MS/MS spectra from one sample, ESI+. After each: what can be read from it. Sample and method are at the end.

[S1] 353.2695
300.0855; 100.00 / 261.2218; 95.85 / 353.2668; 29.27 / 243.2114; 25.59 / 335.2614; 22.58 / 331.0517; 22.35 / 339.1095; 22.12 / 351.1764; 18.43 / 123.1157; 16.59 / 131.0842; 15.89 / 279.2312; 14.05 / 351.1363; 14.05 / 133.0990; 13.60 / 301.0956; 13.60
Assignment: Ion formula probably C21H37O4+. Much of the strong signal is not assigned to this ion. RT = 6.4 min

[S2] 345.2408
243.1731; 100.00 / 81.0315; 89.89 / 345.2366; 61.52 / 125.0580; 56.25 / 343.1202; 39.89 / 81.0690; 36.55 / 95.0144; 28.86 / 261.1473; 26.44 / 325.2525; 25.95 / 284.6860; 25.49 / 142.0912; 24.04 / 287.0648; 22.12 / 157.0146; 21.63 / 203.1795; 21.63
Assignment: No annotation. RT = 6.3 min

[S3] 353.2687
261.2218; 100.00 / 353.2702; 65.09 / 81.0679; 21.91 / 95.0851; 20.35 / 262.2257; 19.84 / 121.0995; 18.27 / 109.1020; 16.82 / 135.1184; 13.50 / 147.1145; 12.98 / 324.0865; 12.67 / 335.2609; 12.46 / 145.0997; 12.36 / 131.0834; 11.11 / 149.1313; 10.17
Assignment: The ion is C21H37O4+. A better scan would help confirm this. RT = 6.1 min

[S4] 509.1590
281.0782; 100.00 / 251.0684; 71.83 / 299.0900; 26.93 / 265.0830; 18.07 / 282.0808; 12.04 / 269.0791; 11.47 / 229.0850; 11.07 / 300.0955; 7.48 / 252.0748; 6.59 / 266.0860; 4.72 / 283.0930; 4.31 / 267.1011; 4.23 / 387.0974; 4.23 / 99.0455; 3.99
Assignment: Ion formula probably C29H26NaO7+. A better scan would help confirm this. Estimated probability 0.72. RT = 5.9 min.
Annotated peaks: 229.0850 = C14H13O3+; 251.0684 = C14H12NaO3+; 265.0830 = C15H14NaO3+; 267.1011 = C17H15O3+; 269.0791 = C14H14NaO4+; 281.0782 = C15H14NaO4+; 283.0930 = C15H16NaO4+; 387.0974 = C25H16NaO3+

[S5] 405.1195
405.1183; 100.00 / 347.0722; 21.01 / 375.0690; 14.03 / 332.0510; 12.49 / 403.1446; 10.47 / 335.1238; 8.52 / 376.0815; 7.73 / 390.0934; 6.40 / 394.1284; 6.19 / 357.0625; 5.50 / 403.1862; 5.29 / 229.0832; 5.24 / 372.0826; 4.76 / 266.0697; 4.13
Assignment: The ion is C20H21O9+. A better scan would help confirm this. RT = 5.9 min

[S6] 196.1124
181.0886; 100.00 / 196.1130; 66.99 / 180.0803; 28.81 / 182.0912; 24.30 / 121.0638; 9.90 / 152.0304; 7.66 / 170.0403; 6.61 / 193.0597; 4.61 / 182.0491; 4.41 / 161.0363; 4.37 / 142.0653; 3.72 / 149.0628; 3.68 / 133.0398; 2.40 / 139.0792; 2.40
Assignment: Ion formula probably C14H14N+. A better scan would help confirm this. Estimated probability 0.81. RT = 5.8 min.
Annotated peaks: 180.0803 = C13H10N+ (CH4 lost); 181.0886 = C13H11N+•; 196.1130 = C14H14N+ precursor

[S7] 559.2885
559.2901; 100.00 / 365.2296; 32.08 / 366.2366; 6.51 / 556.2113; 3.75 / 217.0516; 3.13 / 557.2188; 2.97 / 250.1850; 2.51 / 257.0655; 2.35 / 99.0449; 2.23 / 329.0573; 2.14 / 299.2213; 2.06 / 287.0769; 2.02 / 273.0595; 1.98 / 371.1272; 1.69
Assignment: Ion formula probably C29H44NaO9+. A better scan would help confirm this. Estimated probability 0.79. RT = 6.3 min.
Structure candidates for C29H44O9 [M+Na]+, most likely first: CCC(C)C(=O)OC1CCC2(CO2)C2(COC(C)=O)C(OC(C)=O)CC(C)C(C)(C3CC4CCOC4O3)C12 0.10; Ajubractin C, CCC(C)C(=O)OC1CCC2C(C)(C3CC4CCOC4O3)C(C)CC(OC(C)=O)C2(COC(C)=O)C12CO2 0.07; other 0.83
Annotated peaks: 99.0449 = C5H7O2+; 257.0655 = C11H13O7+; 273.0595 = C11H13O8+; 299.2213 = C17H31O4+; 365.2296 = C19H34NaO5+; 559.2901 = C29H44NaO9+ precursor

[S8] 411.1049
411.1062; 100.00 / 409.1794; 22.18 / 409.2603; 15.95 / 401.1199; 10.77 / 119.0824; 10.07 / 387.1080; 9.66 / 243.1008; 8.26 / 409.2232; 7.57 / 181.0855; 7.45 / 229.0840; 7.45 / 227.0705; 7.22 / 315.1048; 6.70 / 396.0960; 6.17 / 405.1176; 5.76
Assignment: Ion formula probably C20H20NaO8+. RT = 5.9 min

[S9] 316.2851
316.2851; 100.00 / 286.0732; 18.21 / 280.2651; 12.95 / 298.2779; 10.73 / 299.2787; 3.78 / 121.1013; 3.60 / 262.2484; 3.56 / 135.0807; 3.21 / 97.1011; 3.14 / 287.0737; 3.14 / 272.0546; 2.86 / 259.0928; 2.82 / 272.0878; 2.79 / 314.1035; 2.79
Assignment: Ion formula probably C18H38NO3+. RT = 5.9 min

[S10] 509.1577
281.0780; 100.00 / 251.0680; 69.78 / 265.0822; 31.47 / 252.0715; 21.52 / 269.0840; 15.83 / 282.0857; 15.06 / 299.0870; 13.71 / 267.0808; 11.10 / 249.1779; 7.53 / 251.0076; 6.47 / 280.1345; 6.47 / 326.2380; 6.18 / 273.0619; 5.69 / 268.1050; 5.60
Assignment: Likely metal adduct ion. Estimated probability 0.57. RT = 5.9 min

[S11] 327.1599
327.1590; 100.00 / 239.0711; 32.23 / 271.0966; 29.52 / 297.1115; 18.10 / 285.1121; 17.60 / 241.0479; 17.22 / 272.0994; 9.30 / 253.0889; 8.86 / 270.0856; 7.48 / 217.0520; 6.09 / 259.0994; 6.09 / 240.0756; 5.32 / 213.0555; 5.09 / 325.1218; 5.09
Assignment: The ion is C20H23O4+. A better scan would help confirm this. RT = 6.3 min

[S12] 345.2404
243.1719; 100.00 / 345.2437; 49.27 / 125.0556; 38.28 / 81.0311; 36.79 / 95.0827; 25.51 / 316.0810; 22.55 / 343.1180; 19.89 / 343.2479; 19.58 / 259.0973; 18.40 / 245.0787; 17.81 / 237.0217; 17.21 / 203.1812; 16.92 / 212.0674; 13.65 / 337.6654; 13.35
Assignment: Ion formula probably C20H34NaO3+. RT = 6.3 min

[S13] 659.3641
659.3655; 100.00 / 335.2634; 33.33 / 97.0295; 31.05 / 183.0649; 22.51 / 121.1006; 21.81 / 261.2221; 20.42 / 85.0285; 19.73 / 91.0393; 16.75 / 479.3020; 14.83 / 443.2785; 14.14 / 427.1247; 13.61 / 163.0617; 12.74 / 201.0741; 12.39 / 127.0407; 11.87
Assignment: Ion formula probably C33H55O13+. RT = 6.3 min

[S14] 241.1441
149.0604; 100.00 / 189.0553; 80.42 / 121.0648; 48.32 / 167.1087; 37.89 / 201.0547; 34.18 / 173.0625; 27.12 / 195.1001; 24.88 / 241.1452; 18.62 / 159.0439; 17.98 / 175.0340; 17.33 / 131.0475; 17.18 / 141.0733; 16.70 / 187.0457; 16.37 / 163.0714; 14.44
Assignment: Ion formula probably C13H21O4+. A better scan would help confirm this. Much of the strong signal is not assigned to this ion. RT = 5.8 min

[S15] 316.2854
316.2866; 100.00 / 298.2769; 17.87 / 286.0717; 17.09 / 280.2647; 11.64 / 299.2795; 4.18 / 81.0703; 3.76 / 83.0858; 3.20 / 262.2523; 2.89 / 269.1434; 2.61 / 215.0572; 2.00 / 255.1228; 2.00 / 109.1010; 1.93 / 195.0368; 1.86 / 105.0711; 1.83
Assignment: Mass differences fit 2 H2O to 280.2647, 3 H2O to 262.2523. Low-mass fragments fit 109.1010 C8H13+, 83.0858 C6H11+, 81.0703 C6H9+. RT = 5.9 min

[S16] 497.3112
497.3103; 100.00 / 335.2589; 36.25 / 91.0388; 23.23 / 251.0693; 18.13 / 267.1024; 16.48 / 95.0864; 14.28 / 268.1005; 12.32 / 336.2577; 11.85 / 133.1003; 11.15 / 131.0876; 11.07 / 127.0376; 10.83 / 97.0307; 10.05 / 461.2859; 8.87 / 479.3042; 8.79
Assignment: The ion is C27H45O8+. RT = 6.2 min

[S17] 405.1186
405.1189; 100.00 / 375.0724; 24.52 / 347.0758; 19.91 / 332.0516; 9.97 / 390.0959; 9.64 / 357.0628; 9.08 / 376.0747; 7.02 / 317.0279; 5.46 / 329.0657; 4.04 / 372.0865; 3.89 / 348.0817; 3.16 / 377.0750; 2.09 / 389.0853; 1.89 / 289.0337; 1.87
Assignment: The ion is C20H21O9+. RT = 5.9 min

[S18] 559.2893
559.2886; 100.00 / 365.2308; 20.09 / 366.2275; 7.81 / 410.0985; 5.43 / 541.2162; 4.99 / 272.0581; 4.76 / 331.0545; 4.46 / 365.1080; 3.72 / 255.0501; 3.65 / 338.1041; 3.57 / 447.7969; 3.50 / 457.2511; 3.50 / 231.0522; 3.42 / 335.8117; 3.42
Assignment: Ion formula probably C29H44NaO9+. A better scan would help confirm this. RT = 6.3 min

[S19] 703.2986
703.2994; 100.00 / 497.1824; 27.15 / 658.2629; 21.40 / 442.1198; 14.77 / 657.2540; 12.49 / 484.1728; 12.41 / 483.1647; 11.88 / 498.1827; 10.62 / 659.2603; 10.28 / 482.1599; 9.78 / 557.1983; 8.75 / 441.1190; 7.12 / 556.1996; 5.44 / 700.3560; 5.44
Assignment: Mass differences fit C2H6O to 657.2540. Tentative formulas, best first: C38H44FN4O6S+ 0.84. The first would be C38H43FN4O6S as [M+H]+. If C38H44FN4O6S+: assigned ions: 659.2603 C37H40FN2O6S+, 657.2540 C36H38FN4O5S+, 557.1983 C33H33O6S+, 484.1728 C30H27FNO2S+, 482.1599 C29H24NO6+, 442.1198 C25H17FN3O4+. RT = 6.3 min

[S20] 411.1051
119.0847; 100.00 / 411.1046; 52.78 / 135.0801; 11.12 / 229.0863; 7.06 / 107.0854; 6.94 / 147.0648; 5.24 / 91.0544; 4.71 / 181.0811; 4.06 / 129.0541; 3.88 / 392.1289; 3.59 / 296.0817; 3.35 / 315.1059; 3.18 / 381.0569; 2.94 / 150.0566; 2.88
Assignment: Ion formula probably C20H20NaO8+. Estimated probability 0.66. RT = 6.0 min.
Annotated peaks: 91.0544 = C7H7+; 107.0854 = C8H11+; 119.0847 = C9H11+; 135.0801 = C9H11O+; 147.0648 = C6H11O4+; 229.0863 = C14H13O3+; 411.1046 = C20H20NaO8+ precursor

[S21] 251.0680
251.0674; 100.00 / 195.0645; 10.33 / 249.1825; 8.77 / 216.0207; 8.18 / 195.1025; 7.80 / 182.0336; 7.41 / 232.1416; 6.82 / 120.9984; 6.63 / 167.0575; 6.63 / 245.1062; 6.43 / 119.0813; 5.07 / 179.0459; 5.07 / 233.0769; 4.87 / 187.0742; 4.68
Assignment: The ion is C14H12NaO3+. Another ion of the same compound would help confirm this. RT = 6.1 min

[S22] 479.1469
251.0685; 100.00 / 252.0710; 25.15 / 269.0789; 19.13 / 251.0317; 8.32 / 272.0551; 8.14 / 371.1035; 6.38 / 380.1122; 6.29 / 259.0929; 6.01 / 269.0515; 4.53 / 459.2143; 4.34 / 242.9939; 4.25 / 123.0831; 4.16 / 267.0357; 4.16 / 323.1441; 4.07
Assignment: Ion formula probably C28H24NaO6+. Class: Pyrans. Estimated probability 0.58. RT = 5.8 min.
Annotated peaks: 251.0317 = C13H8NaO4+; 251.0685 = C14H12NaO3+; 259.0929 = C13H16NaO4+; 269.0789 = C14H14NaO4+; 371.1035 = C25H16NaO2+

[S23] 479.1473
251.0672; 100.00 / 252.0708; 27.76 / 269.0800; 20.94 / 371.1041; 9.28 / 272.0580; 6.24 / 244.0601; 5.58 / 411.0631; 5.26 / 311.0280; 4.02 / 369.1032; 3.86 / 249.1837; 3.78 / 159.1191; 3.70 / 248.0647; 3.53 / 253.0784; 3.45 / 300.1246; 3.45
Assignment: The ion is C28H24NaO6+. A better scan would help confirm this. Estimated probability 0.96. RT = 5.9 min.
Annotated peaks: 251.0672 = C14H12NaO3+; 269.0800 = C16H13O4+; 371.1041 = C25H16NaO2+

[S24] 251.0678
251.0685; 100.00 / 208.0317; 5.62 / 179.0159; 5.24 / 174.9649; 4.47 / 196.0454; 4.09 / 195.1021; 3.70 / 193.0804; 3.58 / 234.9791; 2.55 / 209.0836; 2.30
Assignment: The ion is C14H12NaO3+. Another ion of the same compound would help confirm this. RT = 6.1 min

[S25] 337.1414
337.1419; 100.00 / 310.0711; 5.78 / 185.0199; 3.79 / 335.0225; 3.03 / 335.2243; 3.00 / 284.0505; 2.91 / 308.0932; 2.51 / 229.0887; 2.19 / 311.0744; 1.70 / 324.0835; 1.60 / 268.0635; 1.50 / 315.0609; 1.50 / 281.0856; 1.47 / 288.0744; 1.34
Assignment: Ion formula probably C19H22NaO4+. A better scan would help confirm this. RT = 6.1 min

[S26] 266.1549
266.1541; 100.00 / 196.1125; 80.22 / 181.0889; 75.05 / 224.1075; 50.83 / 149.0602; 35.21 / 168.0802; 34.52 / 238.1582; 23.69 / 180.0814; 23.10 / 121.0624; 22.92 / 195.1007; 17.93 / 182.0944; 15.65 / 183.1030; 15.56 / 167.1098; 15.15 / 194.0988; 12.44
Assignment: Ion C18H20NO+, likely [M+H]+ of C18H19NO; structure open. A better scan would help confirm this. Estimated probability 0.82. RT = 5.8 min.
Annotated peaks: 168.0802 = C12H10N+ (C6H10O lost); 180.0814 = C13H10N+ (C5H10O lost); 181.0889 = C13H11N+•; 196.1125 = C14H14N+ (C4H6O lost); 224.1075 = C15H14NO+ (C3H6 lost); 238.1582 = C17H20N+ (CO lost); 266.1541 = C18H20NO+ precursor

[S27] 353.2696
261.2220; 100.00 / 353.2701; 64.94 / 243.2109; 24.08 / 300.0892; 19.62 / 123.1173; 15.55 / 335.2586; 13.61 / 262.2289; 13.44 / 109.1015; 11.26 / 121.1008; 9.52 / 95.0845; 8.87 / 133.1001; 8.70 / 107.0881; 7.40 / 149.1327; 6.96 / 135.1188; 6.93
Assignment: Likely the lipid MG 18:3 (C21H36O4, [M+H]+). Estimated probability 0.72. RT = 6.3 min.
Annotated peaks: 95.0845 = C7H11+; 109.1015 = C8H13+; 121.1008 = C9H13+; 123.1173 = C9H15+; 133.1001 = C10H13+; 149.1327 = C11H17+; 243.2109 = C18H27+; 261.2220 = C18H29O+ (C3H8O3 lost); 262.2289 = C18H30O+•; 335.2586 = C21H35O3+ (H2O lost); 353.2701 = C21H37O4+ precursor

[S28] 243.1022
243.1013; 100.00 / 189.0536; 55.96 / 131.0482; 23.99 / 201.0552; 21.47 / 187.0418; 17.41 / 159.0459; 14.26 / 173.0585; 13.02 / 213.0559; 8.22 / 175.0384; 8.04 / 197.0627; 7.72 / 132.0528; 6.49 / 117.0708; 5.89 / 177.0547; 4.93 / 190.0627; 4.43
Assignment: Ion C15H15O3+, likely [M+H]+ of C15H14O3; structure open. A better scan would help confirm this. Estimated probability 0.75. RT = 5.8 min.
Annotated peaks: 117.0708 = C9H9+; 131.0482 = C9H7O+; 173.0585 = C11H9O2+ (C4H6O lost); 175.0384 = C10H7O3+ (C5H8 lost); 177.0547 = C10H9O3+ (C5H6 lost); 189.0536 = C11H9O3+ (C4H6 lost); 201.0552 = C12H9O3+ (C3H6 lost); 243.1013 = C15H15O3+ precursor

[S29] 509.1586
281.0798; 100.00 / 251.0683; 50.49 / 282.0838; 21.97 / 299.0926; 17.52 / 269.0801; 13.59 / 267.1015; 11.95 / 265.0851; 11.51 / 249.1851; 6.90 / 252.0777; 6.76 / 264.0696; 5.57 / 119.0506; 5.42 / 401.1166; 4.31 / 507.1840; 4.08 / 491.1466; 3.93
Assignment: Ion formula probably C29H26NaO7+. A better scan would help confirm this. Estimated probability 0.73. RT = 5.9 min.
Annotated peaks: 251.0683 = C14H12NaO3+; 265.0851 = C17H13O3+; 267.1015 = C17H15O3+; 269.0801 = C16H13O4+; 281.0798 = C17H13O4+; 401.1166 = C28H17O3+

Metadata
Source: Citrus sinensis
MS platform: maXis 4G
Preparation in this study: Leaves extracted with ethanol; LC-MS on a maXis 4G QTOF mass spectrometer.
Sample: material: leaf; extract: ethanol; method: maXis 4G LC-MS
Title: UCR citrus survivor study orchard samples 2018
